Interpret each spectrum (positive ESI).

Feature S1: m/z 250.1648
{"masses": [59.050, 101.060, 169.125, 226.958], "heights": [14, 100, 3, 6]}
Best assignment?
Tentative composition C11H24NO5+. (p = 0.64). RT 165 s.
Assigned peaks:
  59.050 C3H7O+
  101.060 C5H9O2+

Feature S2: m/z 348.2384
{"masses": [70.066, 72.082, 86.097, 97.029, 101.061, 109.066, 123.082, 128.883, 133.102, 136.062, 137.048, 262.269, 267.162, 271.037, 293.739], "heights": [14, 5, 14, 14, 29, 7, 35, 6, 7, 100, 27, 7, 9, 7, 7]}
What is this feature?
Fragments with one fitting formula: 133.102 C10H13+, 109.066 C7H9O+, 101.061 C5H9O2+, 97.029 C5H5O2+, 86.097 C5H12N+, 72.082 C4H10N+, 70.066 C4H8N+. No formula scored well. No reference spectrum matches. RT 150 s.

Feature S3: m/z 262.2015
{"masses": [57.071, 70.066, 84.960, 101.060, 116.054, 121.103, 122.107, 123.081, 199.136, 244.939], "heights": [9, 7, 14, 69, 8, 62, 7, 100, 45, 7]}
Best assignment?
Fragments with one fitting formula: 70.066 C4H8N+, 57.071 C4H9+. No formula scored well. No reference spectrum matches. RT 126 s.

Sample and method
Organism: Mus musculus
Instrument: Q-Exactive
Preparation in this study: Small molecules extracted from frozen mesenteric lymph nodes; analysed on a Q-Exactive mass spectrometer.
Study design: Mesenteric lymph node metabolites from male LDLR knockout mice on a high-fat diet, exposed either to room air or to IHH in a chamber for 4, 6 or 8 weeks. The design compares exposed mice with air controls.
Material: mesenteric lymph node
Genotype: LDLR knockout
Medium: high-fat diet
Dataset: Mouse Mesenteric Lymph Node Metabolites
Tags: Mouse, Lymph Node
MassIVE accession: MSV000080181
